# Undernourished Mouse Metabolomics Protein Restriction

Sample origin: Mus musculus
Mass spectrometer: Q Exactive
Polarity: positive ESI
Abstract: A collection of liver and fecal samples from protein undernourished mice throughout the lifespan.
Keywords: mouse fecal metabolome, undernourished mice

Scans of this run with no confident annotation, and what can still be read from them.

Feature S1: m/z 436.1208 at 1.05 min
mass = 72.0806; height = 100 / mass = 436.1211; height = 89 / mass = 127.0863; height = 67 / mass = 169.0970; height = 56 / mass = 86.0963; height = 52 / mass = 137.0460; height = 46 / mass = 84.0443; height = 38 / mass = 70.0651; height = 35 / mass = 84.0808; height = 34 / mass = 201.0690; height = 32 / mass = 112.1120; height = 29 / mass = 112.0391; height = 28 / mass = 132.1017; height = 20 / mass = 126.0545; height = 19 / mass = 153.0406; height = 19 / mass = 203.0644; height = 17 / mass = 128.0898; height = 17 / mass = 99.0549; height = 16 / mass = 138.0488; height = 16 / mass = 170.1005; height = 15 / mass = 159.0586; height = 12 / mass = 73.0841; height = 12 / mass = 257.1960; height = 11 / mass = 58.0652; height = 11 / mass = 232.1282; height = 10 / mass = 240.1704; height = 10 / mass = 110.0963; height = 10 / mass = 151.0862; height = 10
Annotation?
By mass alone: 137.0460 C5H5N4O+, 112.1120 C7H14N+, 112.0391 C5H6NO2+, 110.0963 C7H12N+, 99.0549 C4H7N2O+, 86.0963 C5H12N+, 84.0808 C5H10N+, 84.0443 C4H6NO+, 72.0806 C4H10N+, 70.0651 C4H8N+, 58.0652 C3H8N+. Commonly read as 86.0963 (leucine or isoleucine immonium), 84.0808 (lysine or pipecolate immonium), 84.0443 (glutamate or glutamine fragment), though other structures fit. Tentative formulas, best first: C16H26N3O7S2+ 0.33. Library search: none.

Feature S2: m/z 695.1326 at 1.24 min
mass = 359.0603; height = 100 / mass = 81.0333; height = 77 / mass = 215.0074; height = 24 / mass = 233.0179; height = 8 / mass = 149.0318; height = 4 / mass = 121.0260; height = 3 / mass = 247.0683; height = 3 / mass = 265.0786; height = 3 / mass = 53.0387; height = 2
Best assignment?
C22H34N4NaO16P2+; most likely C11H17N2O8P as [2M+Na]+. No structure assigned. Another ion of the same compound would help confirm this.
Fragment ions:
149.0318 C5H6N2NaO2+
81.0333 C5H5O+

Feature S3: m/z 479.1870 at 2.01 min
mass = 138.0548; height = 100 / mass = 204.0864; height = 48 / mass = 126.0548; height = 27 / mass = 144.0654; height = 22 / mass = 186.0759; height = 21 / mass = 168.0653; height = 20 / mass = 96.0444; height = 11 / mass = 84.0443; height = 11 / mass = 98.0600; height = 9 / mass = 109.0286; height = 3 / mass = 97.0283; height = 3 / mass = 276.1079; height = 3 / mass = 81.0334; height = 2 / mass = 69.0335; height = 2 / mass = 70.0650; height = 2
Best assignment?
Likely (NAG)(NAM)-None, CC(=O)NC1C(OC2C(CO)OC(O)C(NC(C)=O)C2OC(C)C(=O)O)OC(CO)C(O)C1O or a close isomer (C19H32N2O13, [M+H-H2O]+).
Fragment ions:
204.0864 C8H14NO5+
186.0759 C8H12NO4+
168.0653 C8H10NO3+
144.0654 C6H10NO3+
138.0548 C7H8NO2+
126.0548 C6H8NO2+
98.0600 C5H8NO+
96.0444 C5H6NO+
84.0443 C4H6NO+
Chance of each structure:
0.48 (NAG)(NAM)-None, CC(=O)NC1C(OC2C(CO)OC(O)C(NC(C)=O)C2OC(C)C(=O)O)OC(CO)C(O)C1O as [M+H-H2O]+
0.07 (NAG)(anNAM)-None, CC(=O)NC1C(OC2C3COC(O3)C(NC(C)=O)C2OC(C)C(=O)O)OC(CO)C(O)C1O as [M+H]+
0.07 beta-MurNAc-(1->4)-GlcpNAc, CC(=O)NC1C(O)OC(CO)C(OC2OC(CO)C(O)C(OC(C)C(=O)O)C2NC(C)=O)C1O as [M+H-H2O]+
0.03 CC(=O)NC1C(OC(=O)C(C)OC2C(O)C(CO)OC(O)C2NC(C)=O)OC(CO)C(O)C1O as [M+H-H2O]+
0.35 not listed

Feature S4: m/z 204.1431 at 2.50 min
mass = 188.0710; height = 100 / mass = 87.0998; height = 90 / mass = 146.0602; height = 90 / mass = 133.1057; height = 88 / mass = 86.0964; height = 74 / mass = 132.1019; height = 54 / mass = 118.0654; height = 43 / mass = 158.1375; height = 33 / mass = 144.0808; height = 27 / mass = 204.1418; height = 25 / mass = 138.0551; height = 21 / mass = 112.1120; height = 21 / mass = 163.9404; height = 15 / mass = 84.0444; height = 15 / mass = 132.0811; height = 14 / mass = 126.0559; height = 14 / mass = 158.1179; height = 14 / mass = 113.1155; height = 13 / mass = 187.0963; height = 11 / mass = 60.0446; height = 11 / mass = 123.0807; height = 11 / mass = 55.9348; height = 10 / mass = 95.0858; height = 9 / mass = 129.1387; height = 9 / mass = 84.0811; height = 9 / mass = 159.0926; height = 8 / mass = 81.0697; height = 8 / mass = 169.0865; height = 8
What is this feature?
Ion formula probably C10H22NOS+. A better scan would help confirm this. Some main peaks are unassigned, so the spectrum may be mixed.

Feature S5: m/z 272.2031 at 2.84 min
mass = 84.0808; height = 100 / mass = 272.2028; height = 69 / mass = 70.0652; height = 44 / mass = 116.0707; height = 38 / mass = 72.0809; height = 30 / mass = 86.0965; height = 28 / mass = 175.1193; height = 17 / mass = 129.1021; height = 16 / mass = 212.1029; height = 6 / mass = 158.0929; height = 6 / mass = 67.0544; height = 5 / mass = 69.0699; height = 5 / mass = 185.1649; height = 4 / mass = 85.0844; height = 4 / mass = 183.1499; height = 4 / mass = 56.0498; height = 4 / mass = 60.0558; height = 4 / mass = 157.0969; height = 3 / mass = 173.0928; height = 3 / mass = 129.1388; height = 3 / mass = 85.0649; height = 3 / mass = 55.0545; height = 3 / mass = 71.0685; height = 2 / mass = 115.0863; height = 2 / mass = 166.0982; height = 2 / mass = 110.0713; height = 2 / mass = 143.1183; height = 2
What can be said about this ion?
By mass alone: 86.0965 C5H12N+, 84.0808 C5H10N+, 72.0809 C4H10N+, 70.0652 C4H8N+, 67.0544 C5H7+. Commonly read as 86.0965 (leucine or isoleucine immonium), 84.0808 (lysine or pipecolate immonium), 70.0652 (proline immonium), though other structures fit. No formula scored well. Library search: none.

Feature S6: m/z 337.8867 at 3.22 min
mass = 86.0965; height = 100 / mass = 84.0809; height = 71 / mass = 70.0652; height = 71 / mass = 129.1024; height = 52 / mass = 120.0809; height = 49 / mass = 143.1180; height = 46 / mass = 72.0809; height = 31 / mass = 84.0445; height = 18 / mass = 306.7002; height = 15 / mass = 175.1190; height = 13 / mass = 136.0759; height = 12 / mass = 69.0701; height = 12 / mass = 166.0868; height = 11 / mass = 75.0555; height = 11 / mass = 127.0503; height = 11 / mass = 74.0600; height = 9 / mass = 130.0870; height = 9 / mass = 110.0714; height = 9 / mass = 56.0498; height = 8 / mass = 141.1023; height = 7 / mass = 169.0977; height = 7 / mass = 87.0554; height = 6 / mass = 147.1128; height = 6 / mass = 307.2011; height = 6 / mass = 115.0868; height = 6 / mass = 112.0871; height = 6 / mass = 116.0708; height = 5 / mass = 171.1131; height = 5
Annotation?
By mass alone: 136.0759 C8H10NO+, 130.0870 C6H12NO2+, 129.1024 C6H13N2O+, 127.0503 C5H7N2O2+, 120.0809 C8H10N+, 116.0708 C5H10NO2+, 115.0868 C5H11N2O+, 112.0871 C5H10N3+, 110.0714 C5H8N3+, 87.0554 C3H7N2O+, 86.0965 C5H12N+, 84.0809 C5H10N+, 84.0445 C4H6NO+, 75.0555 C2H7N2O+, 74.0600 C3H8NO+, 72.0809 C4H10N+, 70.0652 C4H8N+, 69.0701 C5H9+, 56.0498 C3H6N+. Commonly read as 120.0809 (phenylalanine immonium), 86.0965 (leucine or isoleucine immonium), 84.0809 (lysine or pipecolate immonium), though other structures fit. No formula scored well. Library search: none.

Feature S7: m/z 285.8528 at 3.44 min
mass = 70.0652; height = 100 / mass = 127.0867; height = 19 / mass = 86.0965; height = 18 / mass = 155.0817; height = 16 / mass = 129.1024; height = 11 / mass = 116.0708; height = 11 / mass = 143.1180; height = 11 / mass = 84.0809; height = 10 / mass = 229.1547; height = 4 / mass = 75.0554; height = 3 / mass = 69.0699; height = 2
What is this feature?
By mass alone: 84.0809 C5H10N+, 70.0652 C4H8N+. Commonly read as 70.0652 (proline immonium), though other structures fit. No formula scored well. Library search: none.

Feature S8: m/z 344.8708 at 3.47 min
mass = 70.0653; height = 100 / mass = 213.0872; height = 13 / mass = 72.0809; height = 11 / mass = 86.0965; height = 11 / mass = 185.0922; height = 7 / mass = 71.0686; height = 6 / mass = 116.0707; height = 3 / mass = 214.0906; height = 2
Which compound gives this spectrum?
By mass alone: 86.0965 C5H12N+, 72.0809 C4H10N+, 70.0653 C4H8N+. Commonly read as 70.0653 (proline immonium), though other structures fit. No formula scored well. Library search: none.

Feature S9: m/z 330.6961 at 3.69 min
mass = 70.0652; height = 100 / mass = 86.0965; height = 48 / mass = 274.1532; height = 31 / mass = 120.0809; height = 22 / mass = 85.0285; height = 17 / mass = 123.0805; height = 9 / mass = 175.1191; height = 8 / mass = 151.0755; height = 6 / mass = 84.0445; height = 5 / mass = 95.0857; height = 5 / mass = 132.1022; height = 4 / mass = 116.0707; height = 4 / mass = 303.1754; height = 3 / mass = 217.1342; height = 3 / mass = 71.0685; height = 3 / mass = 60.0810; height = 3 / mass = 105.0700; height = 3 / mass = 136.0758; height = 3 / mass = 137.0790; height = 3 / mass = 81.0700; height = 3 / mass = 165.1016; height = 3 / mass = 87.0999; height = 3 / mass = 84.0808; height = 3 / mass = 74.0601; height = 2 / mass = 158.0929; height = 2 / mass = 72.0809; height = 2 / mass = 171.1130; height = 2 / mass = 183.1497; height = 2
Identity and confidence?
By mass alone: 123.0805 C8H11O+, 120.0809 C8H10N+, 86.0965 C5H12N+, 85.0285 C4H5O2+, 84.0445 C4H6NO+, 70.0652 C4H8N+. Commonly read as 120.0809 (phenylalanine immonium), 86.0965 (leucine or isoleucine immonium), 85.0285 (the acylcarnitine marker), though other structures fit. No formula scored well. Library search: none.

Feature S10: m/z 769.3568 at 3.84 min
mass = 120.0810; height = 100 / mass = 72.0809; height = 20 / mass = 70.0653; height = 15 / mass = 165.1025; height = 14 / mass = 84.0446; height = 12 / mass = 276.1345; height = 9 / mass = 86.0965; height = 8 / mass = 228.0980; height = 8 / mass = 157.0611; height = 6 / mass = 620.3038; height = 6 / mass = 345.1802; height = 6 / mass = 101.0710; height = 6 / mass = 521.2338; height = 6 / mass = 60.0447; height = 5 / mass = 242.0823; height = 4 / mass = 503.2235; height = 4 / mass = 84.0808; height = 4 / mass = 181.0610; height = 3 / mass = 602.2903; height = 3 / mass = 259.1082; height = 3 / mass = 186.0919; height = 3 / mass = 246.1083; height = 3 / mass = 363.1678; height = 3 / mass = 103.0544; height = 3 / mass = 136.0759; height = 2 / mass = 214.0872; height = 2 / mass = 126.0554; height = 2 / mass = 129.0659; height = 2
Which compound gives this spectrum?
By mass alone: 165.1025 C9H13N2O+, 157.0611 C6H9N2O3+, 120.0810 C8H10N+, 101.0710 C4H9N2O+, 86.0965 C5H12N+, 84.0446 C4H6NO+, 72.0809 C4H10N+, 70.0653 C4H8N+. Commonly read as 120.0810 (phenylalanine immonium), though other structures fit. No formula scored well. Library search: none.

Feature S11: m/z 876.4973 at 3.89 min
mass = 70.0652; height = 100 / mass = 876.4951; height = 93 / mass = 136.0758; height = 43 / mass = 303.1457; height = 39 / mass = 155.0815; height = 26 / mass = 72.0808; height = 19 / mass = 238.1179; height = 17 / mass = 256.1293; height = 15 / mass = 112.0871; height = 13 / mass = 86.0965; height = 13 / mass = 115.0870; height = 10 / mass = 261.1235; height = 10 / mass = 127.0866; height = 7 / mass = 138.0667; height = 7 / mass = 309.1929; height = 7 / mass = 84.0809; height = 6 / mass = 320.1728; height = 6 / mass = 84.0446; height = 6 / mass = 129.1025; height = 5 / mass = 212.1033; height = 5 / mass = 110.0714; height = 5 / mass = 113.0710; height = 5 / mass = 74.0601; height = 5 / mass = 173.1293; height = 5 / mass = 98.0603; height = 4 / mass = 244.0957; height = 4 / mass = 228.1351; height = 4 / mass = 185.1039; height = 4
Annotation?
By mass alone: 155.0815 C7H11N2O2+, 136.0758 C8H10NO+, 129.1025 C6H13N2O+, 127.0866 C6H11N2O+, 115.0870 C5H11N2O+, 113.0710 C5H9N2O+, 112.0871 C5H10N3+, 110.0714 C5H8N3+, 86.0965 C5H12N+, 84.0809 C5H10N+, 84.0446 C4H6NO+, 74.0601 C3H8NO+, 72.0808 C4H10N+, 70.0652 C4H8N+. Commonly read as 136.0758 (tyrosine immonium), 70.0652 (proline immonium), though other structures fit. No formula scored well. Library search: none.

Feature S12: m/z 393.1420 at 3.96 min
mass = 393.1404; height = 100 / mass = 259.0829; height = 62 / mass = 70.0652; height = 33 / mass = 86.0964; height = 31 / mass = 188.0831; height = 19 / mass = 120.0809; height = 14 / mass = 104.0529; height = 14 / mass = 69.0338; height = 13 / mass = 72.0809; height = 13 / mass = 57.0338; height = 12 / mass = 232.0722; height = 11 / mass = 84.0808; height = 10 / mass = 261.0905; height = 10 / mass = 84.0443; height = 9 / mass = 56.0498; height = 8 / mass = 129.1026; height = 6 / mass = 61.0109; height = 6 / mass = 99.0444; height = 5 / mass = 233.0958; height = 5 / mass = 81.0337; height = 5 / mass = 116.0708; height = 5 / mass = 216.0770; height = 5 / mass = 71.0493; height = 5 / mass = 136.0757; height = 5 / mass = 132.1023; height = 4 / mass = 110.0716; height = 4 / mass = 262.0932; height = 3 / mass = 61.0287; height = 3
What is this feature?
Tentatively COc1cc2c(cc1C)nc1c(=O)[nH]c(=O)nc-1n2CC(O)C(O)C(O)CO or a related isomer (C17H20N4O7, [M+H]+).
Fragment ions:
393.1404 C17H21N4O7+ (precursor)
261.0905 C16H11N3O+•
259.0829 C12H11N4O3+ (loss of C5H10O4)
232.0722 C11H10N3O3+ (loss of C6H11NO4)
216.0770 C11H10N3O2+ (loss of C6H11NO5)
136.0757 C8H10NO+
132.1023 C6H14NO2+
129.1026 C6H13N2O+
120.0809 C8H10N+
116.0708 C5H10NO2+
110.0716 C5H8N3+
99.0444 C5H7O2+
86.0964 C5H12N+
84.0808 C5H10N+
84.0443 C4H6NO+
81.0337 C5H5O+
72.0809 C4H10N+
71.0493 C4H7O+
70.0652 C4H8N+
69.0338 C4H5O+
61.0287 C2H5O2+
57.0338 C3H5O+
56.0498 C3H6N+
Chance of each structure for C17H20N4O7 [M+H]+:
0.23 COc1cc2c(cc1C)nc1c(=O)[nH]c(=O)nc-1n2CC(O)C(O)C(O)CO
0.22 Cc1cc2nc3c(=O)[nH]c(=O)nc-3n(CC(O)C(O)C(O)CO)c2cc1CO
0.04 Cc1cc2c(cc1C)[n+]([O-])c1c(=O)[nH]c(=O)nc-1n2CC(O)C(O)C(O)CO
0.51 not listed

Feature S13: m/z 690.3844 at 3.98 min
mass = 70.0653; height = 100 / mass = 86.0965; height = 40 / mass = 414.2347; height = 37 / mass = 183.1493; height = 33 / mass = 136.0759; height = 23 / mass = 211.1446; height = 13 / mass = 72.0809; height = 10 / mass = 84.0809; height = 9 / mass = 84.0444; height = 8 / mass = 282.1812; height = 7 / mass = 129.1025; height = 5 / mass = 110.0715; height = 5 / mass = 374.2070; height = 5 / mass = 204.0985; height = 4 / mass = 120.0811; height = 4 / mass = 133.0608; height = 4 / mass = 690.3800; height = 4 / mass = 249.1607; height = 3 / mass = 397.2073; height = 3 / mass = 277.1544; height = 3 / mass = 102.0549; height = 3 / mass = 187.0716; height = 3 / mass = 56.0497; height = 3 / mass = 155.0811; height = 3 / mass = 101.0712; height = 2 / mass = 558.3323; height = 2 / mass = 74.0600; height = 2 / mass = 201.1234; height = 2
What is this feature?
Ion formula probably C31H53N7NaO9+. Another ion of the same compound would help confirm this.
Fragment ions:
690.3800 C31H53N7NaO9+ (precursor)
282.1812 C14H24N3O3+
211.1446 C11H19N2O2+
204.0985 C7H14N3O4+
183.1493 C10H19N2O+
136.0759 C8H10NO+
129.1025 C6H13N2O+
120.0811 C8H10N+
110.0715 C5H8N3+
86.0965 C5H12N+
84.0809 C5H10N+
84.0444 C4H6NO+
72.0809 C4H10N+
70.0653 C4H8N+

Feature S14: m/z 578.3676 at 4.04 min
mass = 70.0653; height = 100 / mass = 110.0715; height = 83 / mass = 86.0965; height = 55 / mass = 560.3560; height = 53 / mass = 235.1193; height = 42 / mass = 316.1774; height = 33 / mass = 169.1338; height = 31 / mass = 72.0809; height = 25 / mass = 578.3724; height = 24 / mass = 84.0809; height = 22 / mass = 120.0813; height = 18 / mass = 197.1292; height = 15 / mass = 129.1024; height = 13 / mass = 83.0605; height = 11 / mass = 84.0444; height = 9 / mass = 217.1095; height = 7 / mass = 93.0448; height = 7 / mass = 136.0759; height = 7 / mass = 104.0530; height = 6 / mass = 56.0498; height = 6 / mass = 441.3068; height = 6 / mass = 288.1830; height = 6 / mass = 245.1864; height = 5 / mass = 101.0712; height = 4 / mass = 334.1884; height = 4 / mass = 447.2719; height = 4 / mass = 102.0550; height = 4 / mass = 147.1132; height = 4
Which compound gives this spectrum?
Mass differences fit H2O to 560.3560. By mass alone: 169.1338 C9H17N2O+, 136.0759 C8H10NO+, 129.1024 C6H13N2O+, 120.0813 C8H10N+, 110.0715 C5H8N3+, 93.0448 C5H5N2+, 86.0965 C5H12N+, 84.0809 C5H10N+, 84.0444 C4H6NO+, 83.0605 C4H7N2+, 72.0809 C4H10N+, 70.0653 C4H8N+, 56.0498 C3H6N+. Commonly read as 120.0813 (phenylalanine immonium), 110.0715 (histidine immonium), 86.0965 (leucine or isoleucine immonium), though other structures fit. Tentative formulas, best first: C28H48N7O6+ 0.19. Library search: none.

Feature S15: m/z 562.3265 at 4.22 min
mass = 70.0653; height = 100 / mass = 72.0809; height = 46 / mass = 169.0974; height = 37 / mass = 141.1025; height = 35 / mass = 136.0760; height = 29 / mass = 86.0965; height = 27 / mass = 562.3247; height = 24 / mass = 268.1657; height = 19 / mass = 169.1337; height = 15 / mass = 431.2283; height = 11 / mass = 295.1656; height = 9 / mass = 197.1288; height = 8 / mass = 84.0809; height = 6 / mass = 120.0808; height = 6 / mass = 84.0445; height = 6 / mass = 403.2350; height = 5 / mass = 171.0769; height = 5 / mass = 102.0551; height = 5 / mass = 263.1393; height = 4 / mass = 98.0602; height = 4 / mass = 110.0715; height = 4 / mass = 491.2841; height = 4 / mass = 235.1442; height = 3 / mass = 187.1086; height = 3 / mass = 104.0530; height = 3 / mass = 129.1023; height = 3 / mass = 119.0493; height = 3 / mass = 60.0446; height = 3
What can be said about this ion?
By mass alone: 171.0769 C7H11N2O3+, 169.1337 C9H17N2O+, 169.0974 C8H13N2O2+, 141.1025 C7H13N2O+, 136.0760 C8H10NO+, 120.0808 C8H10N+, 86.0965 C5H12N+, 84.0809 C5H10N+, 84.0445 C4H6NO+, 72.0809 C4H10N+, 70.0653 C4H8N+. Commonly read as 136.0760 (tyrosine immonium), 86.0965 (leucine or isoleucine immonium), 70.0653 (proline immonium), though other structures fit. No formula scored well. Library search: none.

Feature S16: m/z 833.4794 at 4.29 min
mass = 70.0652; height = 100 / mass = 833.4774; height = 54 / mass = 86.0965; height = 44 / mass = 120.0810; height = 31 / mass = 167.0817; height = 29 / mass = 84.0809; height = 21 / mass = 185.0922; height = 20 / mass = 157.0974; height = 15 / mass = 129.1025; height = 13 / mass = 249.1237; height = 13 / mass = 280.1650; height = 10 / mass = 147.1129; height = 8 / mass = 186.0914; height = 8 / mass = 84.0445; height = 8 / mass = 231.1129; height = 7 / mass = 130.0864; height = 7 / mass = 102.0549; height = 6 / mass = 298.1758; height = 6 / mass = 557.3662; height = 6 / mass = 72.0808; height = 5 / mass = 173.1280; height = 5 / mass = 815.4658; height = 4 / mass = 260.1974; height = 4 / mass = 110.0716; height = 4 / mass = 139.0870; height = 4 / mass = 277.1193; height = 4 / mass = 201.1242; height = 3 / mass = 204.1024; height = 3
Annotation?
Ion formula probably C40H65N8O11+.
Fragment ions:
833.4774 C40H65N8O11+ (precursor)
815.4658 C40H63N8O10+ (loss of H2O)
298.1758 C14H24N3O4+
280.1650 C14H22N3O3+
260.1974 C12H26N3O3+
249.1237 C13H17N2O3+
231.1129 C13H15N2O2+
186.0914 C12H12NO+
185.0922 C8H13N2O3+
173.1280 C8H17N2O2+
167.0817 C8H11N2O2+
157.0974 C7H13N2O2+
147.1129 C6H15N2O2+
130.0864 C6H12NO2+
129.1025 C6H13N2O+
120.0810 C8H10N+
102.0549 C4H8NO2+
86.0965 C5H12N+
84.0809 C5H10N+
84.0445 C4H6NO+
72.0808 C4H10N+
70.0652 C4H8N+

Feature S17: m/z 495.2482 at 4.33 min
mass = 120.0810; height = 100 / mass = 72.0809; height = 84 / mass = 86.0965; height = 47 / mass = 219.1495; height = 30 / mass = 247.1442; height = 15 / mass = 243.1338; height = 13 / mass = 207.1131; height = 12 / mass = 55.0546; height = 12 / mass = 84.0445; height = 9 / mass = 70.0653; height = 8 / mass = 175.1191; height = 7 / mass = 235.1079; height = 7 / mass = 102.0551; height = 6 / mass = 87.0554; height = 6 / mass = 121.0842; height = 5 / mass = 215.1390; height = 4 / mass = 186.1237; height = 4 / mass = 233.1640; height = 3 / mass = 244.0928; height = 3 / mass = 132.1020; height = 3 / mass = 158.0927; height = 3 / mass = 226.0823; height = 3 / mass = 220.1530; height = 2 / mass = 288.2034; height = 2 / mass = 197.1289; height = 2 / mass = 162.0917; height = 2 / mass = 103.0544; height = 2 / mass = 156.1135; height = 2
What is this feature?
Ion formula probably C23H35N4O8+. This spectrum alone may not be enough to confirm it.
Fragment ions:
247.1442 C14H19N2O2+
243.1338 C11H19N2O4+
235.1079 C12H15N2O3+
219.1495 C13H19N2O+
215.1390 C10H19N2O3+
207.1131 C11H15N2O2+
175.1191 C6H15N4O2+
120.0810 C8H10N+
102.0551 C4H8NO2+
87.0554 C3H7N2O+
86.0965 C5H12N+
84.0445 C4H6NO+
72.0809 C4H10N+
70.0653 C4H8N+
55.0546 C4H7+
Chance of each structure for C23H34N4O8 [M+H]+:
0.12 CC(C)CC(NC(=O)C(CO)NC(=O)C(N)CCC(=O)O)C(=O)NC(Cc1ccccc1)C(=O)O (in silico)
0.88 not listed

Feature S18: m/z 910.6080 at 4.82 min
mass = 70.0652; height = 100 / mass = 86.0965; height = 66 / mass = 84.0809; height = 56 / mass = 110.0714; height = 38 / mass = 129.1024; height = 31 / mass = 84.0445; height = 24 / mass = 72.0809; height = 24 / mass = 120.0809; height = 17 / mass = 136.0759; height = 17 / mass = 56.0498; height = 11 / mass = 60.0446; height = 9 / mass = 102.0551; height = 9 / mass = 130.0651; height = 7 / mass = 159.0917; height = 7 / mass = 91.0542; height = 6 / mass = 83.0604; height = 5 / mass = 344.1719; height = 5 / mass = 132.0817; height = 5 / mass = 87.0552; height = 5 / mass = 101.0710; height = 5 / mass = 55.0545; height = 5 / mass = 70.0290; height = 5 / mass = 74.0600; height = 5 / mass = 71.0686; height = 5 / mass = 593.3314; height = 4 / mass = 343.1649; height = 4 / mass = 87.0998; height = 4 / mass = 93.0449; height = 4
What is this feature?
By mass alone: 159.0917 C10H11N2+, 136.0759 C8H10NO+, 130.0651 C9H8N+, 129.1024 C6H13N2O+, 120.0809 C8H10N+, 110.0714 C5H8N3+, 102.0551 C4H8NO2+, 91.0542 C7H7+, 86.0965 C5H12N+, 84.0809 C5H10N+, 84.0445 C4H6NO+, 83.0604 C4H7N2+, 72.0809 C4H10N+, 70.0652 C4H8N+, 60.0446 C2H6NO+, 56.0498 C3H6N+. Commonly read as 136.0759 (tyrosine immonium), 120.0809 (phenylalanine immonium), 110.0714 (histidine immonium), though other structures fit. No formula scored well. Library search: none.

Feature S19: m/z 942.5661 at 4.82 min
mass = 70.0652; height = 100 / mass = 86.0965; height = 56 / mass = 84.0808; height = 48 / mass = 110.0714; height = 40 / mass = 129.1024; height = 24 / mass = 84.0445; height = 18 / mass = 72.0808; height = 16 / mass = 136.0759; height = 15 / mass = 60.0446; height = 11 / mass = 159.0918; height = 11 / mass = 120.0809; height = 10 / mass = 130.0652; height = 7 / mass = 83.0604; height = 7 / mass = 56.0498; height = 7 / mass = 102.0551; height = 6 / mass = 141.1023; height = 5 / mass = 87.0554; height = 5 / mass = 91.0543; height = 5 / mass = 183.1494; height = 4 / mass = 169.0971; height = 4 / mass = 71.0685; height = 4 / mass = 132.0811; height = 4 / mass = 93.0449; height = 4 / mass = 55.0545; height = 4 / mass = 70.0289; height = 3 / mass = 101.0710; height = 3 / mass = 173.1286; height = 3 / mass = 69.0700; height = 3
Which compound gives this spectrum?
By mass alone: 159.0918 C10H11N2+, 141.1023 C7H13N2O+, 136.0759 C8H10NO+, 130.0652 C9H8N+, 129.1024 C6H13N2O+, 120.0809 C8H10N+, 110.0714 C5H8N3+, 102.0551 C4H8NO2+, 87.0554 C3H7N2O+, 86.0965 C5H12N+, 84.0808 C5H10N+, 84.0445 C4H6NO+, 83.0604 C4H7N2+, 72.0808 C4H10N+, 70.0652 C4H8N+, 60.0446 C2H6NO+, 56.0498 C3H6N+. Commonly read as 110.0714 (histidine immonium), 86.0965 (leucine or isoleucine immonium), 84.0808 (lysine or pipecolate immonium), though other structures fit. No formula scored well. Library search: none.
